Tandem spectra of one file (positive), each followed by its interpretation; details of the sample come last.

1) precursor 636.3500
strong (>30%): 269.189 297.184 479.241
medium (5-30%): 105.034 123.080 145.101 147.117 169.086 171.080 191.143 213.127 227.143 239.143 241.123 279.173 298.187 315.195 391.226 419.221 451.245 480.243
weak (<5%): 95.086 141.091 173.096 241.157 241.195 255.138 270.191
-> Formula candidates: C37H50NO8+, score 0.10. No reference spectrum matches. Retention time: 635 s.

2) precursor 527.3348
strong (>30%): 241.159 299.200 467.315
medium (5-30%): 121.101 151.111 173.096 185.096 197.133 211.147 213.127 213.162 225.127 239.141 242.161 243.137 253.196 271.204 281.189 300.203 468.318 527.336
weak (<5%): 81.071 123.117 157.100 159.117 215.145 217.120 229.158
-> Neutral losses: C2H4O2 to 467.315. Formula: undetermined. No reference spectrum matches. Retention time: 636 s.

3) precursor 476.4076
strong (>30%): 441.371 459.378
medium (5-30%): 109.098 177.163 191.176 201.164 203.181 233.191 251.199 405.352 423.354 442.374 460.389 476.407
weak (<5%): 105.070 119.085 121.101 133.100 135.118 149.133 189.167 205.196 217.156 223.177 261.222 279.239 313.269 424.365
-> C30H54NO3+; most likely C30H50O3 as [M+NH4]+. No structure assigned. A better scan would help confirm this. (p = 0.92). Retention time: 637 s.
Peak assignments: 177.163 C13H21+ | 201.164 C15H21+ | 251.199 C16H27O2+ | 405.352 C30H45+ loss of H9NO3 | 441.371 C30H49O2+ loss of H2O + NH3 | 460.389 C30H52O3+• | 476.407 C30H54NO3+ (precursor)

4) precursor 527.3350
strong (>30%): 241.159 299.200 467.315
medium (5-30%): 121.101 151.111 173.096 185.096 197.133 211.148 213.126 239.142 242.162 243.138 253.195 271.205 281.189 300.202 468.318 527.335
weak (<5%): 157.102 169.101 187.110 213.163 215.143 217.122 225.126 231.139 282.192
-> Tentative composition C32H47O6+. A better scan would help confirm this. (p = 0.80). Retention time: 638 s.
Peak assignments: 151.111 C10H15O+ | 157.102 C12H13+ | 173.096 C12H13O+ | 185.096 C13H13O+ | 211.148 C16H19+ | 213.126 C15H17O+ | 213.163 C16H21+ | 225.126 C16H17O+ | 239.142 C17H19O+ | 241.159 C17H21O+ | 243.138 C16H19O2+ | 253.195 C19H25+ | 271.205 C19H27O+ | 281.189 C20H25O+ | 299.200 C20H27O2+ | 467.315 C30H43O4+ loss of C2H4O2 | 527.335 C32H47O6+ (precursor)

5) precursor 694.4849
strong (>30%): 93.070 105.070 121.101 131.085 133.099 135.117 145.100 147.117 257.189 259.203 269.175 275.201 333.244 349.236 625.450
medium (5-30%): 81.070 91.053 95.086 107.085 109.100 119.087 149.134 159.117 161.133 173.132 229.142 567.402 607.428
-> Small ions: 173.132 C13H17+, 131.085 C10H11+, 109.100 C8H13+, 107.085 C8H11+, 105.070 C8H9+, 93.070 C7H9+, 81.070 C6H9+. Formula candidates: C39H68NO9+, score 0.45. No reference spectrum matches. Retention time: 638 s.

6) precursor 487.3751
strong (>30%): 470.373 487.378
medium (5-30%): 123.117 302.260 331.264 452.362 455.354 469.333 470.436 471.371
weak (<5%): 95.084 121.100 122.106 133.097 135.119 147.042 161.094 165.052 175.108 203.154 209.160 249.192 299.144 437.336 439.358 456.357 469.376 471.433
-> Tentative composition C31H51O4+. A better scan would help confirm this. (p = 0.81). Retention time: 640 s.
Peak assignments: 123.117 C9H15+ | 302.260 C21H34O+• | 331.264 C22H35O2+ | 470.373 C31H50O3+• | 487.378 C31H51O4+ (precursor)

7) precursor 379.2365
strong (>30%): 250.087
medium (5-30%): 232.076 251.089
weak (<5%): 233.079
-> [M+NH4]+ of C24H27NO2; best candidate, uncertain: Octocrylene, CCCCC(CC)COC(=O)C(C#N)=C(c1ccccc1)c1ccccc1. Likely class: Benzene and substituted derivatives. (p = 0.65). Retention time: 642 s.
Structure candidates for C24H27NO2 [M+NH4]+, most likely first: Octocrylene, CCCCC(CC)COC(=O)C(C#N)=C(c1ccccc1)c1ccccc1 (0.65) | something else (0.35)
Peak assignments: 250.087 C16H12NO2+

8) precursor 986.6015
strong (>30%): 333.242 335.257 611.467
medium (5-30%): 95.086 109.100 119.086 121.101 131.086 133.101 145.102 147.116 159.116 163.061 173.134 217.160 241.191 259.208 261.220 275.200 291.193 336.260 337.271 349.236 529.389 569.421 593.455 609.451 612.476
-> Small ions: 131.086 C10H11+, 119.086 C9H11+, 109.100 C8H13+, 95.086 C7H11+. Formula: undetermined. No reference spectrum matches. Retention time: 642 s.

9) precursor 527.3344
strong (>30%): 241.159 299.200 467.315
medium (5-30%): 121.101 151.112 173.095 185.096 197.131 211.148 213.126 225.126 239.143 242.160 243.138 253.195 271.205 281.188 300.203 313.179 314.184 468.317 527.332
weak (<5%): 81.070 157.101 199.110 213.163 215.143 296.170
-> Neutral losses: C2H4O2 to 467.315. Small ions: 151.112 C10H15O+. Formula: undetermined. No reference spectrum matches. Retention time: 643 s.

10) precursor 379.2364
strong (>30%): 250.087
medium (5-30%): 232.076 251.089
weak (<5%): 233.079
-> Tentative composition C24H31N2O2+. A better scan would help confirm this. Retention time: 644 s.

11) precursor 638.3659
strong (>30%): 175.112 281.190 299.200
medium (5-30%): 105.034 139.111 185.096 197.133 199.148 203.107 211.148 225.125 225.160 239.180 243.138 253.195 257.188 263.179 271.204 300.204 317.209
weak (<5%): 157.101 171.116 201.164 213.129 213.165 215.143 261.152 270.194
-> Tentative composition C37H52NO8+. (p = 0.56). Retention time: 647 s.
Peak assignments: 139.111 C9H15O+ | 157.101 C12H13+ | 171.116 C13H15+ | 175.112 C12H15O+ | 185.096 C13H13O+ | 197.133 C15H17+ | 199.148 C15H19+ | 201.164 C15H21+ | 203.107 C13H15O2+ | 211.148 C16H19+ | 215.143 C15H19O+ | 239.180 C18H23+ | 243.138 C16H19O2+ | 253.195 C19H25+ | 257.188 C18H25O+ | 263.179 C20H23+ | 271.204 C19H27O+ | 281.190 C20H25O+ | 299.200 C20H27O2+ | 317.209 C20H29O3+

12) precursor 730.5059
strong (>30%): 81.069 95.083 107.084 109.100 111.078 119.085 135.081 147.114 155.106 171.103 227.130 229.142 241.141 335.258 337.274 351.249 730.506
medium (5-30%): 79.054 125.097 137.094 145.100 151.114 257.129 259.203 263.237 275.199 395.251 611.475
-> Small ions: 135.081 C9H11O+, 119.085 C9H11+, 109.100 C8H13+, 81.069 C6H9+, 79.054 C6H7+. Formula: undetermined. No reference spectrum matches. Retention time: 649 s.

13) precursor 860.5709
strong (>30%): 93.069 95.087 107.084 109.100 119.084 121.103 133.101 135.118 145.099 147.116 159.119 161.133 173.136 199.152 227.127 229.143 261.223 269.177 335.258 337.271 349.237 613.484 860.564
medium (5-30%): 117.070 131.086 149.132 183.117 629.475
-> Small ions: 149.132 C11H17+, 131.086 C10H11+, 119.084 C9H11+, 117.070 C9H9+, 109.100 C8H13+, 93.069 C7H9+. Formula: undetermined. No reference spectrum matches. Retention time: 654 s.

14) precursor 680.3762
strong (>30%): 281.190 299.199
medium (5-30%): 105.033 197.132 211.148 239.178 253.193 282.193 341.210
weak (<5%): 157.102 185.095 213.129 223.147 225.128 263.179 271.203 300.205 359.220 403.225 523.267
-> Tentative composition C40H50N5O5+. (p = 0.53). Retention time: 655 s.
Peak assignments: 105.033 C7H5O+ | 197.132 C15H17+ | 211.148 C16H19+ | 239.178 C18H23+ | 253.193 C19H25+ | 263.179 C20H23+ | 281.190 C20H25O+ | 299.199 C20H27O2+ | 300.205 C18H26N3O+ | 341.210 C22H29O3+

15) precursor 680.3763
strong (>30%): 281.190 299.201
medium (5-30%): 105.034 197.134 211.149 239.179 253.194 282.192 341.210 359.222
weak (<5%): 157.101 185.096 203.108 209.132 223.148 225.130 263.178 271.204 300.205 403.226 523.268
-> Tentative composition C40H50N5O5+. (p = 0.53). Retention time: 658 s.
Peak assignments: 105.034 C7H5O+ | 239.179 C18H23+ | 253.194 C19H25+ | 263.178 C20H23+ | 281.190 C20H25O+ | 299.201 C20H27O2+ | 341.210 C22H29O3+

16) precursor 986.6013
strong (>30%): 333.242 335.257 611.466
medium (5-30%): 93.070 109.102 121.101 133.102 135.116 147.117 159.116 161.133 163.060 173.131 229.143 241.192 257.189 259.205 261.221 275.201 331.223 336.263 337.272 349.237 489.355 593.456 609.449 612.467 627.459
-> Small ions: 173.131 C13H17+, 109.102 C8H13+, 93.070 C7H9+. Formula: undetermined. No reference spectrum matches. Retention time: 659 s.

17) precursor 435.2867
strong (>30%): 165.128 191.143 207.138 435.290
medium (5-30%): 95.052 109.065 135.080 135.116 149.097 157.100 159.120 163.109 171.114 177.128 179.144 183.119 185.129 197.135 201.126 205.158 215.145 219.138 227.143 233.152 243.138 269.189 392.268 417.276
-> Tentative composition C29H39O3+. (p = 0.84). Retention time: 659 s.
Peak assignments: 109.065 C7H9O+ | 135.080 C9H11O+ | 157.100 C12H13+ | 165.128 C11H17O+ | 177.128 C12H17O+ | 191.143 C13H19O+ | 201.126 C14H17O+ | 205.158 C14H21O+ | 207.138 C13H19O2+ | 219.138 C14H19O2+ | 227.143 C16H19O+ | 233.152 C15H21O2+ | 243.138 C16H19O2+ | 269.189 C19H25O+ | 392.268 C27H36O2+• | 417.276 C29H37O2+ loss of H2O | 435.290 C29H39O3+ (precursor)

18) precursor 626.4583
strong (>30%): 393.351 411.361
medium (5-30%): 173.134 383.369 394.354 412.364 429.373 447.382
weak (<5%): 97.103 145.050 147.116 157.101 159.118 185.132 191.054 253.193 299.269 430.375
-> C35H64NO8+; most likely C35H60O8 as [M+NH4]+. No structure assigned. Much of the strong signal is not assigned to this ion. Retention time: 663 s.

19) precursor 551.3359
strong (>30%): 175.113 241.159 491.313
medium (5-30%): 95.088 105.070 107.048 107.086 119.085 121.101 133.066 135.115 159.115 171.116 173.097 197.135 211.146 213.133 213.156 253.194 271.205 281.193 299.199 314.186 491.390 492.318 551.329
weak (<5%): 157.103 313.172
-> Small ions: 171.116 C13H15+, 119.085 C9H11+, 107.086 C8H11+, 105.070 C8H9+. Formula: undetermined. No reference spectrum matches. Retention time: 666 s.

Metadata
Source given for the study: eudicotyledons
Mass spectrometer: Maxis II q-TOF
Preparation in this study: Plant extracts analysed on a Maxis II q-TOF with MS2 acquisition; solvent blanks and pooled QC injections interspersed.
Title: Various plant parts
Tags: Euphorbia, LC-MS
